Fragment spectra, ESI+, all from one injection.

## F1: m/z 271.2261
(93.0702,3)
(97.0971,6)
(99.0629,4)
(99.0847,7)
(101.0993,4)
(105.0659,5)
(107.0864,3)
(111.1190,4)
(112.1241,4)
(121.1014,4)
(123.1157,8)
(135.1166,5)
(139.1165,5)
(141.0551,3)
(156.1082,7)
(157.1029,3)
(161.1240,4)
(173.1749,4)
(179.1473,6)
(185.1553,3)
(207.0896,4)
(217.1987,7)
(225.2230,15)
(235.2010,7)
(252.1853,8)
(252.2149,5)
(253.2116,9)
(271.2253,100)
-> Ion formula probably C16H31O3+. RT = 357 s

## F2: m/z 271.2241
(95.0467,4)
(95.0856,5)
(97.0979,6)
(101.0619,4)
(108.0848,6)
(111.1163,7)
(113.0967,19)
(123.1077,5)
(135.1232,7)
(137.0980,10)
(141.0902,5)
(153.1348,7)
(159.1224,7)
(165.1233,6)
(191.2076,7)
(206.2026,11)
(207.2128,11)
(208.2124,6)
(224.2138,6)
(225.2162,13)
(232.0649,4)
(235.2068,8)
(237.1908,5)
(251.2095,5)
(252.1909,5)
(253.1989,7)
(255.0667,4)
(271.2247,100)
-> Ion formula probably C16H31O3+. A better scan would help confirm this. RT = 358 s

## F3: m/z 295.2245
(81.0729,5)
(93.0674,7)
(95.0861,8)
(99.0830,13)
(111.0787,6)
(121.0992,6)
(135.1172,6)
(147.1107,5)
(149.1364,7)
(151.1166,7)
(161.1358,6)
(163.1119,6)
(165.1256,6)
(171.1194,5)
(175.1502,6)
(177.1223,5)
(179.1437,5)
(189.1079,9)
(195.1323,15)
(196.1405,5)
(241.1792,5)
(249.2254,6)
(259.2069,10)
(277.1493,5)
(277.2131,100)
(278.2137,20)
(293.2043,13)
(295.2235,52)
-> C18H31O3+; most likely C18H30O3 as [M+H]+. No structure assigned. Confidence 0.71. RT = 359 s.
Fragment ions: 95.0861 = C7H11+; 111.0787 = C7H11O+ loss of C11H20O2; 135.1172 = C10H15+ loss of C8H16O3; 163.1119 = C11H15O+ loss of C7H16O2; 165.1256 = C11H17O+ loss of C7H14O2; 179.1437 = C12H19O+ loss of C6H12O2; 241.1792 = C14H25O3+ loss of C4H6; 259.2069 = C18H27O+ loss of 2 H2O; 277.2131 = C18H29O2+ loss of H2O; 295.2235 = precursor

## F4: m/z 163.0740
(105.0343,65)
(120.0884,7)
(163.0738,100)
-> Composition C10H11O2+; not identified further. A better scan would help confirm this. Confidence 0.98. RT = 360 s.
Fragment ions: 105.0343 = C7H5O+ loss of C3H6O; 163.0738 = precursor
Chance of each structure for C10H10O2 [M+H]+: Benzoylacetone, CC(=O)CC(=O)c1ccccc1 (26%); Allyl benzoate, C=CCOC(=O)c1ccccc1 (19%); something else (55%)

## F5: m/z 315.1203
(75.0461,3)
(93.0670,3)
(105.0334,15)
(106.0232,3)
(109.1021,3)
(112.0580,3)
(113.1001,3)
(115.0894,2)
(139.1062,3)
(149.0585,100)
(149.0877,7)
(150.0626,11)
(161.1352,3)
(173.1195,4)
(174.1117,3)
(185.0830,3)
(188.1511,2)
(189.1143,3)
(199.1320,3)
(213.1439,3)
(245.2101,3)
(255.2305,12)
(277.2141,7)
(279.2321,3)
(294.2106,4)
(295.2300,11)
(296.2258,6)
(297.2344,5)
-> [M+H]+ of C18H18O5; a weak lead is Diethylene glycol dibenzoate, O=C(OCCOCCOC(=O)c1ccccc1)c1ccccc1 or something close to it. Confidence 0.58. RT = 360 s.
Fragment ions: 105.0334 = C7H5O+; 149.0585 = C9H9O2+ loss of C9H10O3
Chance of each structure for C18H18O5 [M+H]+: Diethylene glycol dibenzoate, O=C(OCCOCCOC(=O)c1ccccc1)c1ccccc1 (43%); something else (57%)

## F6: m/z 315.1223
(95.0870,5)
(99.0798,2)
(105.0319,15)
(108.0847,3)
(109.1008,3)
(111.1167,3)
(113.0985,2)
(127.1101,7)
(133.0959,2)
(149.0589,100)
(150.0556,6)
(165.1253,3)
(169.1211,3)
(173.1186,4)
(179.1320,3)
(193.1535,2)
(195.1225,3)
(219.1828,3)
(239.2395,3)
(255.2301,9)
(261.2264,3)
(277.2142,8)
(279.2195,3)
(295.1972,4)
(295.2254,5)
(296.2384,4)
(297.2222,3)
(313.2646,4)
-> Ion formula probably C18H19O5+. Confidence 0.60. RT = 361 s.
Fragment ions: 95.0870 = C7H11+; 105.0319 = C7H5O+; 149.0589 = C9H9O2+ loss of C9H10O3
Chance of each structure for C18H18O5 [M+H]+: Diethylene glycol dibenzoate, O=C(OCCOCCOC(=O)c1ccccc1)c1ccccc1 (43%); something else (57%)

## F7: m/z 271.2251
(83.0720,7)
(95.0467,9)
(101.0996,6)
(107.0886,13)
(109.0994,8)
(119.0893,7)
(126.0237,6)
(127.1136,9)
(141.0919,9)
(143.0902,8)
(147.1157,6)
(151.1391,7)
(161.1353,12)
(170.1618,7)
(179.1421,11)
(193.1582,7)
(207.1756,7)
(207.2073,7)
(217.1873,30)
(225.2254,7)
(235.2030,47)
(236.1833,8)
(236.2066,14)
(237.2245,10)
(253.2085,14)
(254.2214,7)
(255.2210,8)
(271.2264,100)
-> Ion formula probably C16H31O3+. A better scan would help confirm this. RT = 362 s

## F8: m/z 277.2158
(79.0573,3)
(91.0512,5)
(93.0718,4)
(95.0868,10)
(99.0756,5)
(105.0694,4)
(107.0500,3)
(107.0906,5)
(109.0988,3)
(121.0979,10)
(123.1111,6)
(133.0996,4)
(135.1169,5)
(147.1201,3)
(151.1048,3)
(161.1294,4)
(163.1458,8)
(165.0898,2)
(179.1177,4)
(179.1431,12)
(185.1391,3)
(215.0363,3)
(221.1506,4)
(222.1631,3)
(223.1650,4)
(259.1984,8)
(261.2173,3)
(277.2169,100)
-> Composition C18H29O2+; not identified further. RT = 364 s

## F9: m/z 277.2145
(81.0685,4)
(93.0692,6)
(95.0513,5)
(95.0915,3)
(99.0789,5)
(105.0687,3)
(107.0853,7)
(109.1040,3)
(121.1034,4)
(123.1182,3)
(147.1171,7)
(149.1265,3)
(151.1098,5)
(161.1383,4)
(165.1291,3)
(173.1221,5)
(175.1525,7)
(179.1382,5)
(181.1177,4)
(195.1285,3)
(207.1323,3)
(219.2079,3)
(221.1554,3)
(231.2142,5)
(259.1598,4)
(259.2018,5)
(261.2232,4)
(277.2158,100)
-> Ion formula probably C18H29O2+. RT = 365 s

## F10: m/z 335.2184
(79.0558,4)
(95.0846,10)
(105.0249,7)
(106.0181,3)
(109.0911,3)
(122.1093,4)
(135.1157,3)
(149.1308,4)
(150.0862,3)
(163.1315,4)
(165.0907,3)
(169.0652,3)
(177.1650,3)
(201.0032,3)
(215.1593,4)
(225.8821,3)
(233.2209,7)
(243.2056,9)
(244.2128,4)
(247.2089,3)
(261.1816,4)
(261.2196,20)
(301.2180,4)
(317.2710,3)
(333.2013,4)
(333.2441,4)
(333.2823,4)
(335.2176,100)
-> Composition C18H32NaO4+; not identified further. This ion alone may not settle the call. RT = 367 s

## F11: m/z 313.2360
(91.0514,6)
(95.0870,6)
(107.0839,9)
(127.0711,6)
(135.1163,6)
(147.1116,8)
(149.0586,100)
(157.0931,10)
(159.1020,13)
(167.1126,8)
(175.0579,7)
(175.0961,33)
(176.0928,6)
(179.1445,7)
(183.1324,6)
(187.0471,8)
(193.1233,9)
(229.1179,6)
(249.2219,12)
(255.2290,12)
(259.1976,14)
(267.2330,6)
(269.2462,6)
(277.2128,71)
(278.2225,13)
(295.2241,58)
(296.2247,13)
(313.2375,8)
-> Ion formula probably C18H33O4+. Confidence 0.63. RT = 369 s.
Fragment ions: 95.0870 = C7H11+; 107.0839 = C8H11+; 135.1163 = C10H15+ loss of C8H18O4; 149.0586 = C9H9O2+ loss of C9H24O2; 159.1020 = C8H15O3+ loss of C10H18O; 175.0961 = C8H15O4+ loss of C10H18; 179.1445 = C12H19O+ loss of C6H14O3; 249.2219 = C17H29O+ loss of CH2O2 + H2O; 255.2290 = C16H31O2+ loss of C2H2O2; 267.2330 = C17H31O2+ loss of CH2O2; 269.2462 = C17H33O2+ loss of CO2; 277.2128 = C18H29O2+ loss of 2 H2O; 295.2241 = C18H31O3+ loss of H2O; 313.2375 = precursor

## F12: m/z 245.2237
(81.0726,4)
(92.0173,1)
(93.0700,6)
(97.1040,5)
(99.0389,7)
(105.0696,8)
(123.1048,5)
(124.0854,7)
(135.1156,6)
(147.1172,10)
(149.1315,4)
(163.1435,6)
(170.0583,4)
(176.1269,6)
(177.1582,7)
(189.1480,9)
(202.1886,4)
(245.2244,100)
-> Ion formula probably C18H29+. This ion alone may not settle the call. RT = 373 s

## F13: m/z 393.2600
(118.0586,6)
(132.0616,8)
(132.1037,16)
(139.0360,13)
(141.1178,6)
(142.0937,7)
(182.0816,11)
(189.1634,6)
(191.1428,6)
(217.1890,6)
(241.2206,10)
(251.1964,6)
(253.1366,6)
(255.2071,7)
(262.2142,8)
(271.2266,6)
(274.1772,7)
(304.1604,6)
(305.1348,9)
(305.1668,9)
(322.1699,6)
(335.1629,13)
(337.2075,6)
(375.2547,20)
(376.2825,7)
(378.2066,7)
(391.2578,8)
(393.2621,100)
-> Ion formula probably C23H37O5+. This ion alone may not settle the call. RT = 374 s

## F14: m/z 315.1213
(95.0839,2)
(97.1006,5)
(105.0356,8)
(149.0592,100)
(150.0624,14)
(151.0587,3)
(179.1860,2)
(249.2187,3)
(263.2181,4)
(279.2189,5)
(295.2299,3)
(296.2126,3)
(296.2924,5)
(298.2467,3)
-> Likely Diethylene glycol dibenzoate, O=C(OCCOCCOC(=O)c1ccccc1)c1ccccc1 (C18H18O5, [M+H]+). A better scan would help confirm this. Confidence 0.83. RT = 375 s.
Fragment ions: 97.1006 = C7H13+; 149.0592 = C9H9O2+ loss of C9H10O3
Chance of each structure for C18H18O5 [M+H]+: Diethylene glycol dibenzoate, O=C(OCCOCCOC(=O)c1ccccc1)c1ccccc1 (83%); something else (17%)

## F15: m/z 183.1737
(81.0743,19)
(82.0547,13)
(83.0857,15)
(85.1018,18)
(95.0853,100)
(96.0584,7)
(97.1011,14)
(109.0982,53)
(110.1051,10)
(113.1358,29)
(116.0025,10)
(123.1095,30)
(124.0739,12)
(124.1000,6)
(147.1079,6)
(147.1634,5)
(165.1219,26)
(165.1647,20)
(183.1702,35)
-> C12H23O+; most likely C12H22O as [M+H]+. No structure assigned. RT = 376 s

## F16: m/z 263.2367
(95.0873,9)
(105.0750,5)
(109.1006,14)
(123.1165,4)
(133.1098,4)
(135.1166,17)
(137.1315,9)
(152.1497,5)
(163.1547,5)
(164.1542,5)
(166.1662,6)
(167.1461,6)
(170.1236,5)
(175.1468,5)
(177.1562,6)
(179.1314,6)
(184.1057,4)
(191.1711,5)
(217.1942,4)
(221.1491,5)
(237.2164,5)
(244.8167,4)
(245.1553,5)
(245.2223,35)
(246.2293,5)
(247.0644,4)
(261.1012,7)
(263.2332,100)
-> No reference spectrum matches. No confident formula. Losses from the precursor: C2H6O to 217.1942. Low-mass fragments fit 95.0873 C7H11+. RT = 376 s

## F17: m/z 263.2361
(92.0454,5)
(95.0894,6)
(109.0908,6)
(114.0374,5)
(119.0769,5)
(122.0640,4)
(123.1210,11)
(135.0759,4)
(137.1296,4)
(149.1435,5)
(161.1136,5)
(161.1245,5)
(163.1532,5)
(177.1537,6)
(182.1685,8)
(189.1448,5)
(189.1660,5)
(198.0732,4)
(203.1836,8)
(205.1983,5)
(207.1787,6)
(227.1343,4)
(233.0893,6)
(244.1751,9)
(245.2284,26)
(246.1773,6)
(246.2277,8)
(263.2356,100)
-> Ion formula probably C18H31O+. Possibly formed in the source. RT = 378 s

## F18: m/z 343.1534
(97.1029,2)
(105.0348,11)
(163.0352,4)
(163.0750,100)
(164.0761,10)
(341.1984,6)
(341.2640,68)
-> Tentatively Di(propylene glycol) dibenzoate, CC(COCC(C)OC(=O)c1ccccc1)OC(=O)c1ccccc1 (C20H22O5, [M+H]+). Confidence 0.60. RT = 379 s.
Fragment ions: 105.0348 = C7H5O+; 163.0750 = C10H11O2+ loss of C10H12O3
Chance of each structure for C20H22O5 [M+H]+: Di(propylene glycol) dibenzoate, CC(COCC(C)OC(=O)c1ccccc1)OC(=O)c1ccccc1 (60%); 2-(2-benzoyloxypropoxy)propyl benzoate, CC(COC(=O)c1ccccc1)OCC(C)OC(=O)c1ccccc1 (5%); something else (35%)

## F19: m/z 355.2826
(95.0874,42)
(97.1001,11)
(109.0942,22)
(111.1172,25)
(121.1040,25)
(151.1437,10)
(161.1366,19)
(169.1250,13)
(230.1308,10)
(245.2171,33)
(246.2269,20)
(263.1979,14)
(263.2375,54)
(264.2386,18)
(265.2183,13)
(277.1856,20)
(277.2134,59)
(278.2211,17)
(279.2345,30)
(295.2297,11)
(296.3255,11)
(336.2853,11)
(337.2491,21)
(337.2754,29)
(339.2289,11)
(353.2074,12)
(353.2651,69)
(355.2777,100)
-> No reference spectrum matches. Candidate ion formulas, none certain: C21H39O4+ (52% of fragment height). Top candidate: [M+H]+ of C21H38O4. Under C21H39O4+: peaks explained: 337.2754 C21H37O3+, 295.2297 C18H31O3+, 279.2345 C18H31O2+, 277.2134 C18H29O2+, 265.2183 C17H29O2+, 263.2375 C18H31O+, 111.1172 C8H15+, 97.1001 C7H13+, 95.0874 C7H11+. Losses from the precursor: H2O to 337.2754. RT = 381 s

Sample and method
Source given for the study: environmental samples
MS platform: maXis
Method: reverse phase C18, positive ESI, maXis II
Treatment: cadaver decomposition
Material: soil swab near human cadaver
Setting: semi-arid steppe facility
Dataset: Postmortem interval prediction using metabolomics - Soil samples during body decomposition
MassIVE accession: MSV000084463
